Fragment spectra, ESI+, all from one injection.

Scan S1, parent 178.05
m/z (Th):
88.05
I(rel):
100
Composition C6H12NO3S+; not identified further. This scan alone may not settle the call. Confidence 0.98. Eluted at 8.3 min. CE 35.

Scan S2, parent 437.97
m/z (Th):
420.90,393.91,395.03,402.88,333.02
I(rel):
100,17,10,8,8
Reads as inorganic or metal-containing ion. This scan alone may not settle the call. Confidence 0.78. Eluted at 8.3 min. CE 35.

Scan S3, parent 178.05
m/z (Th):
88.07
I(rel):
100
Composition C6H12NO3S+; not identified further. This scan alone may not settle the call. Eluted at 8.3 min. CE 35.

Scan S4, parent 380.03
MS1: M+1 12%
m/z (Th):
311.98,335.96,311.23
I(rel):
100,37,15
Reads as inorganic or metal-containing ion. Confidence 0.65. Eluted at 8.3 min. CE 35.

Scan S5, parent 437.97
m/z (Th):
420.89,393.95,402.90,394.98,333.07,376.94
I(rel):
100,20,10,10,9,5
Reads as inorganic or metal-containing ion. This scan alone may not settle the call. Confidence 0.78. Eluted at 8.3 min. CE 35.

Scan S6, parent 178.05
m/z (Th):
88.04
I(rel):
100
Ion formula probably C6H12NO3S+. This scan alone may not settle the call. Confidence 0.86. Eluted at 8.3 min. CE 35.
Structure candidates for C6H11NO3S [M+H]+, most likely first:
2-amino-3-prop-2-enylsulfinylpropanoic acid, C=CC[S+]([O-])CC(N)C(=O)O: 26%
S-(1-Propenyl)-cysteine sulfoxide, CC=C[S+]([O-])CC(N)C(=O)O: 8%
other: 66%

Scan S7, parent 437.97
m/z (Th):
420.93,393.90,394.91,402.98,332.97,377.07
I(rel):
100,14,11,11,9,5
Reads as inorganic or metal-containing ion. Confidence 0.65. Eluted at 8.3 min. CE 35.

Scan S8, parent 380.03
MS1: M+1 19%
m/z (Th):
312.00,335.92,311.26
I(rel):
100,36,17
Reads as inorganic or metal-containing ion. This scan alone may not settle the call. Confidence 0.78. Eluted at 8.3 min. CE 35.

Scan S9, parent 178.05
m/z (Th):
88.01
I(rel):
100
Ion formula probably C6H12NO3S+. This scan alone may not settle the call. Eluted at 8.3 min. CE 35.

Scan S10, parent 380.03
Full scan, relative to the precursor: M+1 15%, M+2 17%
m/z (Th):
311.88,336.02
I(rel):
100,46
Reads as inorganic or metal-containing ion. This scan alone may not settle the call. Confidence 0.78. Eluted at 8.4 min. CE 35.

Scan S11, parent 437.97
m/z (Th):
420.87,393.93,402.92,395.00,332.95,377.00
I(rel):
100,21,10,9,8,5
Reads as inorganic or metal-containing ion. Confidence 0.65. Eluted at 8.4 min. CE 35.

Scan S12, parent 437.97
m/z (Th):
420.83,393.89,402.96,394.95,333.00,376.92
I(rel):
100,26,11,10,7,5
Reads as inorganic or metal-containing ion. Confidence 0.65. Eluted at 8.4 min. CE 35.

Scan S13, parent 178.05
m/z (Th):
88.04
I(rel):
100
Ion formula probably C6H12NO3S+. This scan alone may not settle the call. Eluted at 8.4 min. CE 35.

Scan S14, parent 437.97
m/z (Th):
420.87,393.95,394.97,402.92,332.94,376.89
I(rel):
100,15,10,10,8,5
Reads as inorganic or metal-containing ion. This scan alone may not settle the call. Confidence 0.78. Eluted at 8.4 min. CE 35.

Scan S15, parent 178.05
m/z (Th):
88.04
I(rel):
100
Composition C6H12NO3S+; not identified further. Class: Carboxylic acids and derivatives. This scan alone may not settle the call. Confidence 0.91. Eluted at 8.4 min. CE 35.
Structure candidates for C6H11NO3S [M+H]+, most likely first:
2-amino-3-prop-2-enylsulfinylpropanoic acid, C=CC[S+]([O-])CC(N)C(=O)O: 43%
S-(1-Propenyl)-cysteine sulfoxide, CC=C[S+]([O-])CC(N)C(=O)O: 8%
other: 49%

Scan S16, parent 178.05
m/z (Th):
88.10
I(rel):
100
Ion formula probably C6H12NO3S+. This scan alone may not settle the call. Eluted at 8.4 min. CE 35.

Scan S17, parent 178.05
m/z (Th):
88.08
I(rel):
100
Ion formula probably C6H12NO3S+. This scan alone may not settle the call. Eluted at 8.5 min. CE 35.

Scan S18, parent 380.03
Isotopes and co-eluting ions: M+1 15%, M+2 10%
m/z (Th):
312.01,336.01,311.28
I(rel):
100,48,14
Reads as inorganic or metal-containing ion. This scan alone may not settle the call. Confidence 0.78. Eluted at 8.5 min. CE 35.

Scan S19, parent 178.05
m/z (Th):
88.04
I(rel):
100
Composition C6H12NO3S+; not identified further. Class: Carboxylic acids and derivatives. This scan alone may not settle the call. Confidence 0.91. Eluted at 8.5 min. CE 35.
Structure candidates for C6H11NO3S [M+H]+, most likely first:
2-amino-3-prop-2-enylsulfinylpropanoic acid, C=CC[S+]([O-])CC(N)C(=O)O: 43%
S-(1-Propenyl)-cysteine sulfoxide, CC=C[S+]([O-])CC(N)C(=O)O: 8%
other: 49%

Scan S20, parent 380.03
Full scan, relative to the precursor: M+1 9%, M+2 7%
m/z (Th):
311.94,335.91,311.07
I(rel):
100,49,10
Reads as inorganic or metal-containing ion. Confidence 0.65. Eluted at 8.5 min. CE 35.

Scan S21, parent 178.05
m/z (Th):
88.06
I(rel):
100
Ion formula probably C6H12NO3S+. This scan alone may not settle the call. Eluted at 8.6 min. CE 35.

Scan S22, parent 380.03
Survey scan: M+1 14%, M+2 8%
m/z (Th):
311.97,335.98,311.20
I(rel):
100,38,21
Reads as inorganic or metal-containing ion. Confidence 0.80. Eluted at 8.6 min. CE 35.

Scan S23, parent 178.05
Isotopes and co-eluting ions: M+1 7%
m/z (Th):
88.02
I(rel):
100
Ion formula probably C6H12NO3S+. This scan alone may not settle the call. Eluted at 8.6 min. CE 35.

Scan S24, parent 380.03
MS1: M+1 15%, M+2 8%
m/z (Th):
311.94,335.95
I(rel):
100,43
Reads as inorganic or metal-containing ion. Confidence 0.65. Eluted at 8.6 min. CE 35.

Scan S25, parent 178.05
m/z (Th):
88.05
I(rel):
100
Composition C6H12NO3S+; not identified further. This scan alone may not settle the call. Eluted at 8.6 min. CE 35.

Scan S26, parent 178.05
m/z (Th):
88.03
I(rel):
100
Ion formula probably C6H12NO3S+. This scan alone may not settle the call. Eluted at 8.6 min. CE 35.

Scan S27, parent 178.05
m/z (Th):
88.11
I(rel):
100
Composition C6H12NO3S+; not identified further. This scan alone may not settle the call. Eluted at 8.7 min. CE 35.

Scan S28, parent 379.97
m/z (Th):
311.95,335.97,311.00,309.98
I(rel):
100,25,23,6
Reads as inorganic or metal-containing ion. Confidence 0.65. The spectrum may be mixed. Eluted at 8.7 min. CE 35.

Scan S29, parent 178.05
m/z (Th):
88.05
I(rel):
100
Ion formula probably C6H12NO3S+. This scan alone may not settle the call. Confidence 0.83. Eluted at 8.7 min. CE 35.

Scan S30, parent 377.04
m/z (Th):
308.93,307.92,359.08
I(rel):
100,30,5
Reads as inorganic or metal-containing ion. Confidence 0.65. Eluted at 8.7 min. CE 35.

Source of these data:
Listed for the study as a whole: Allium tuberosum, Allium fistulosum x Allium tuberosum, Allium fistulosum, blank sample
Mass spectrometer: LTQ-FT (Thermo Fisher Scientific)
This injection: tissue: leaf; cultivar: Nakamidori; organism: Allium fistulosum x Allium tuberosum
Title: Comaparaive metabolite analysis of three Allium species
